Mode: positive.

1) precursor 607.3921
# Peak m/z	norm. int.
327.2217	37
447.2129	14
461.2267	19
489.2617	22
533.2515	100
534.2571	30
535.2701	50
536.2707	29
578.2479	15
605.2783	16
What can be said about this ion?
Best ion formula, uncertain: C31H56N2NaO8+. Another ion of the same compound would help confirm this. Retention 9.1 min.

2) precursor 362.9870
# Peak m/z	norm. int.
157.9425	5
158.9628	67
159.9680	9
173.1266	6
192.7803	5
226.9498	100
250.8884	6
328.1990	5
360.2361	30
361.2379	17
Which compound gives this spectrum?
Reads as inorganic or metal-containing ion. (p = 0.80). Retention 10.9 min.

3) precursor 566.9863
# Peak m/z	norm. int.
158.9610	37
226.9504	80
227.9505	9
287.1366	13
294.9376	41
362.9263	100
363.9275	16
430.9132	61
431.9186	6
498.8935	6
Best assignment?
Reads as inorganic or metal-containing ion. (p = 0.80). Retention 11.5 min.

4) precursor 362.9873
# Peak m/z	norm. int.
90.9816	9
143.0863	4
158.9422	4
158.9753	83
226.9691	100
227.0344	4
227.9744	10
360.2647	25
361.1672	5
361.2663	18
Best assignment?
Reads as inorganic or metal-containing ion. A better scan would help confirm this. (p = 0.72). Retention 11.9 min.

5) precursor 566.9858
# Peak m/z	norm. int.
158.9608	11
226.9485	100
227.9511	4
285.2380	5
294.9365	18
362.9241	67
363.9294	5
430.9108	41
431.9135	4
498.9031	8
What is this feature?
Reads as inorganic or metal-containing ion. (p = 0.80). Retention 12.0 min.

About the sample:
Organism or sample type: Cyanobacteria
MS platform: maXis
Preparation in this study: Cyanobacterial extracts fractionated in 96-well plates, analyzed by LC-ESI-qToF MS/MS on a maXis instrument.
Method: LC-ESI-qToF MS/MS, maXis
Study: Cyanobacteria
